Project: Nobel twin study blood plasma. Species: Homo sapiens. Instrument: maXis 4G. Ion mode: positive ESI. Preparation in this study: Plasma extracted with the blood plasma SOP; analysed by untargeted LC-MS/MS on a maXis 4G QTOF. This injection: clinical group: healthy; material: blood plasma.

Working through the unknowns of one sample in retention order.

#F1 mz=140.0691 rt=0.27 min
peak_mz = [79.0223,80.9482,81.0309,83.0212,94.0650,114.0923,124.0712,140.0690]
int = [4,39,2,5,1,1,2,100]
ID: Best ion formula, uncertain: C5H11NNaO2+. Another ion of the same compound would help confirm this.

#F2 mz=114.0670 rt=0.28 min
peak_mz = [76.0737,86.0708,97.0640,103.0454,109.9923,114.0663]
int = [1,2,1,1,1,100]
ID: Best ion formula, uncertain: C4H8N3O+.
Assigned peaks: 86.0708: C3H8N3+ loss of CO | 114.0663: precursor
Candidates for C4H7N3O [M+H]+, with the chance of each: Creatinine, CN1CC(=O)NC1=N: 30% | not listed: 70%

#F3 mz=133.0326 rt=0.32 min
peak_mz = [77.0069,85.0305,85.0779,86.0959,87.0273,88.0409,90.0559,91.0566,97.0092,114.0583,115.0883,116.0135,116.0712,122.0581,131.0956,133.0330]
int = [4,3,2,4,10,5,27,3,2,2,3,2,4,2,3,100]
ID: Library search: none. No confident formula. Neutral losses: CH2O2 to 87.0273, CH4S to 85.0305.

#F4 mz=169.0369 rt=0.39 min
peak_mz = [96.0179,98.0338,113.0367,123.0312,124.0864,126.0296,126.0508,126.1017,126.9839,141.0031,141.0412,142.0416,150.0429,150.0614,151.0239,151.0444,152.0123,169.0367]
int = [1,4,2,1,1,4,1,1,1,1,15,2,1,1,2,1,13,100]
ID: Composition C5H5N4O3+; not identified further. This scan alone may not settle the call.

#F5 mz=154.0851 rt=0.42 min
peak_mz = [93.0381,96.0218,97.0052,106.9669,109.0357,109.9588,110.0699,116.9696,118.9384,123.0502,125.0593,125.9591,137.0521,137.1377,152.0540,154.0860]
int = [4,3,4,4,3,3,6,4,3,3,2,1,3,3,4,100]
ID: Best ion formula, uncertain: C6H13NNaO2+. This scan alone may not settle the call.

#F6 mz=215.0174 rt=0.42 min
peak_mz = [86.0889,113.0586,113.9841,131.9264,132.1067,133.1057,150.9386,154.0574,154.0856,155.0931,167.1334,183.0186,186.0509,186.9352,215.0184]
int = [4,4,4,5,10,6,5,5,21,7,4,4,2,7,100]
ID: Best ion formula, uncertain: C6H8NaO7+. This scan alone may not settle the call.

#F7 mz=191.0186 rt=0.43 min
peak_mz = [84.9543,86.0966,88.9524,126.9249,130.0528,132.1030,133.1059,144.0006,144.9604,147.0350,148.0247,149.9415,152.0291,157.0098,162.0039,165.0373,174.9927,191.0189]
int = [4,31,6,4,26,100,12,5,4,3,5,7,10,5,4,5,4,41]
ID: Best ion formula, uncertain: C5H4N4NaO3+. Another ion of the same compound would help confirm this. Some main peaks are unassigned, so the spectrum may be mixed.

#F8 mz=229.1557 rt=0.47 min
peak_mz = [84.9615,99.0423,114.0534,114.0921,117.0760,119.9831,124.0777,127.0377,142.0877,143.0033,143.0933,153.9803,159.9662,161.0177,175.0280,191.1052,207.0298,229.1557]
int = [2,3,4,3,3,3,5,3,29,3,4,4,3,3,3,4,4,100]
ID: Best ion formula, uncertain: C11H21N2O3+. This scan alone may not settle the call.

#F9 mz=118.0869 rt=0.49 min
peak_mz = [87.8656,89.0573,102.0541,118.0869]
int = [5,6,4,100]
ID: Best ion formula, uncertain: C5H12NO2+. This scan alone may not settle the call.

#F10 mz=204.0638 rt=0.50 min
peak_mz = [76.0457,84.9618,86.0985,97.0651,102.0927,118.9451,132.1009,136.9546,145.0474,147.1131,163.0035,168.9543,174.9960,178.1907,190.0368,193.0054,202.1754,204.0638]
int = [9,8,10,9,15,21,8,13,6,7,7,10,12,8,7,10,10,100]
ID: Best ion formula, uncertain: C9H11NNaO3+. This scan alone may not settle the call.

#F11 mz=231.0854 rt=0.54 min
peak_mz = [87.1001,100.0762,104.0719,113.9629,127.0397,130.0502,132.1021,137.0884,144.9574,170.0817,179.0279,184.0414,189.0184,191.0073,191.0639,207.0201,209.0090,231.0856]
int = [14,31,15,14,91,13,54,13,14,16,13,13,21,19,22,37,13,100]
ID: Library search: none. No confident formula.

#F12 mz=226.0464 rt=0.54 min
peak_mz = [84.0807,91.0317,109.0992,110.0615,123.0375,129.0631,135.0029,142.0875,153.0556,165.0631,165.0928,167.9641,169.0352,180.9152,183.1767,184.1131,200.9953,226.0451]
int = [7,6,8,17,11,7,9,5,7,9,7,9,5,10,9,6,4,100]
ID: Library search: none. No confident formula. Fragments with one fitting formula: 84.0807 C5H10N+. Commonly read as 84.0807 (lysine or pipecolate immonium), though other structures fit.

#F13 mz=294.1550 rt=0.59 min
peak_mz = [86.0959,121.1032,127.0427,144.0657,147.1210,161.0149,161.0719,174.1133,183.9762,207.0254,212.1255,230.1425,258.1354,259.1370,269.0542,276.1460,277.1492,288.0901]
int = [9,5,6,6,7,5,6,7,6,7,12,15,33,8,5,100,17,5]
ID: Likely formula C12H23NO7 ([M+H]+, ion C12H24NO7+).
Assigned peaks: 86.0959: C5H12N+ | 144.0657: C6H10NO3+ | 174.1133: C8H16NO3+ | 258.1354: C12H20NO5+ loss of 2 H2O | 276.1460: C12H22NO6+ loss of H2O

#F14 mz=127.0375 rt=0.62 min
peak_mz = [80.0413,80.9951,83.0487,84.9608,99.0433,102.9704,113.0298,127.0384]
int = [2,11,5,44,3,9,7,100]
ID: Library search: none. No confident formula. Neutral losses: CO2 to 83.0487, C2H6O to 80.9951.

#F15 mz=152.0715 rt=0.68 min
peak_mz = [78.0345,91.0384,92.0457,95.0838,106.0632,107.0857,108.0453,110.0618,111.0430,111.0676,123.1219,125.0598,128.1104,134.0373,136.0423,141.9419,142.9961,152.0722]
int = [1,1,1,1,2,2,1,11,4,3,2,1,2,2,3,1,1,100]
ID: Composition C8H10NO2+; not identified further.

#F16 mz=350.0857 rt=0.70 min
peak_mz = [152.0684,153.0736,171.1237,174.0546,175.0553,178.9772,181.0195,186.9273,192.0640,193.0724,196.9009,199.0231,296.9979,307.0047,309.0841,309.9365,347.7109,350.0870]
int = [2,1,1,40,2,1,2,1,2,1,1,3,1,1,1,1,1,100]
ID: Tentatively Acetaminophen glucuronide, CC(=O)Nc1ccc(OC2OC(C(=O)O)C(O)C(O)C2O)cc1 or a related isomer (C14H17NO8, [M+Na]+).
Assigned peaks: 152.0684: C6H11NNaO2+ | 174.0546: C8H9NNaO2+ | 199.0231: C6H8NaO6+ | 350.0870: precursor
Candidates for C14H17NO8 [M+Na]+, with the chance of each: Acetaminophen glucuronide, CC(=O)Nc1ccc(OC2OC(C(=O)O)C(O)C(O)C2O)cc1: 57% | not listed: 43%

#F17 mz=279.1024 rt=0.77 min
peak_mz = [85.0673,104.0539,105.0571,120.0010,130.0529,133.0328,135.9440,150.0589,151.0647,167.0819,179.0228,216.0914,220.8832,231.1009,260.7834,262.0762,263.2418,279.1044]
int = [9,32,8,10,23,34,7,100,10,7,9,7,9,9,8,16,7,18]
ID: Tentatively gamma-Glutamylmethionine, CSCCC(NC(=O)CCC(N)C(=O)O)C(=O)O (C10H18N2O5S, [M+H]+).
Assigned peaks: 104.0539: C4H10NS+ | 130.0529: C8H6N2+• | 133.0328: C5H9O2S+ | 150.0589: C5H12NO2S+ | 167.0819: C8H11N2O2+ | 262.0762: C10H16NO5S+ loss of NH3 | 279.1044: precursor
Candidates for C10H18N2O5S [M+H]+, with the chance of each: gamma-Glutamylmethionine, CSCCC(NC(=O)CCC(N)C(=O)O)C(=O)O: 51% | not listed: 49%

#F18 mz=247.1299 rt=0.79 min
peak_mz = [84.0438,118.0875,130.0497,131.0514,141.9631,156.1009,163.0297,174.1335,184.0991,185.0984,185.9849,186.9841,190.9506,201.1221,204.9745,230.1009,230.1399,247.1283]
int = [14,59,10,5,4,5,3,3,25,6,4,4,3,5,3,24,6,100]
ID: Likely formula C10H18N2O5 ([M+H]+, ion C10H19N2O5+). Class: Carboxylic acids and derivatives. This scan alone may not settle the call.
Assigned peaks: 84.0438: C4H6NO+ | 118.0875: C5H12NO2+ | 130.0497: C5H8NO3+ | 184.0991: C9H14NO3+ loss of CH5NO2 | 247.1283: precursor
Candidates for C10H18N2O5 [M+H]+, with the chance of each: gamma-glutamylvaline, CC(C)C(NC(=O)CCC(N)C(=O)O)C(=O)O: 31% | 2-amino-5-[[(1S)-1-carboxybutyl]amino]-5-oxopentanoic acid, CCCC(NC(=O)CCC(N)C(=O)O)C(=O)O: 14% | not listed: 55%

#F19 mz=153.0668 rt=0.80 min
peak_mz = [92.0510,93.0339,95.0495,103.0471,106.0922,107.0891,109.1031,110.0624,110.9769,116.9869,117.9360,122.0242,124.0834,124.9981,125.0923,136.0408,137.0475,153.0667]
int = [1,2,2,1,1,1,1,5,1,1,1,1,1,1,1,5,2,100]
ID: Likely formula C7H8N2O2 ([M+H]+, ion C7H9N2O2+).

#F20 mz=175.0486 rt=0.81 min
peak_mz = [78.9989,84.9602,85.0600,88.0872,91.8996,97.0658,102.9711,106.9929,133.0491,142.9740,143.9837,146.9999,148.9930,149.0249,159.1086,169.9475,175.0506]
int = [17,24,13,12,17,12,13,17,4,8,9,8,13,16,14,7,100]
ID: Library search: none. No confident formula.

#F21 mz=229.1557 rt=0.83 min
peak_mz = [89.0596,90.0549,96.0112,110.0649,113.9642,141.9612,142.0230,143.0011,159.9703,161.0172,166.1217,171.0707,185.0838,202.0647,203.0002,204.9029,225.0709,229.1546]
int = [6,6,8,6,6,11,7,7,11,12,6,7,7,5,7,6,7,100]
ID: Best ion formula, uncertain: C11H21N2O3+. This scan alone may not settle the call.

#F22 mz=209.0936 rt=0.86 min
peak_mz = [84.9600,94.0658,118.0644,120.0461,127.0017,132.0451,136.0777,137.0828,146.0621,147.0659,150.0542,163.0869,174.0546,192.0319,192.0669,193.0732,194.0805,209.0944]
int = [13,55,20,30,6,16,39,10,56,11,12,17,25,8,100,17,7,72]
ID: C10H12N2O3, seen as [M+H]+; assigned to Kynurenine, Nc1ccccc1C(=O)CC(N)C(=O)O. This scan alone may not settle the call.
Assigned peaks: 94.0658: C6H8N+ from *c1ccccc1N | 120.0461: C7H6NO+ from *C(=O)c1ccccc1N | 132.0451: C8H6NO+ loss of C2H7NO2 | 163.0869: C9H11N2O+ loss of CH2O2 | 174.0546: C10H8NO2+ loss of H2O + NH3 | 192.0669: C10H10NO3+ loss of NH3 | 209.0944: precursor
Candidates for C10H12N2O3 [M+H]+, with the chance of each: Kynurenine, Nc1ccccc1C(=O)CC(N)C(=O)O: 93% | not listed: 7%

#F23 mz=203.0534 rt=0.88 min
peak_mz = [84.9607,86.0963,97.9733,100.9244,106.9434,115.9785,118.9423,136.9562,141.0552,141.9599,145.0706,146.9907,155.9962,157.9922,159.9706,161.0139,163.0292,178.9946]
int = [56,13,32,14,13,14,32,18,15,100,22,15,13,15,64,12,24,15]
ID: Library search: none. No confident formula. Neutral losses: C4H8 to 146.9907.

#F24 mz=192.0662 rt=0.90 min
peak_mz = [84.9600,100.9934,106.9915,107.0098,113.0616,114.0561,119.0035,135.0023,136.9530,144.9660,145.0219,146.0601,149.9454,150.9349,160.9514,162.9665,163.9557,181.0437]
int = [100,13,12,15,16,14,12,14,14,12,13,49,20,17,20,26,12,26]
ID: Composition C10H10NO3+; not identified further. This scan alone may not settle the call. Some main peaks are unassigned, so the spectrum may be mixed.

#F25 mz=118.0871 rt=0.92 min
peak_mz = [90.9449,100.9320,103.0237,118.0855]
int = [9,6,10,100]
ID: Best ion formula, uncertain: C5H12NO2+.
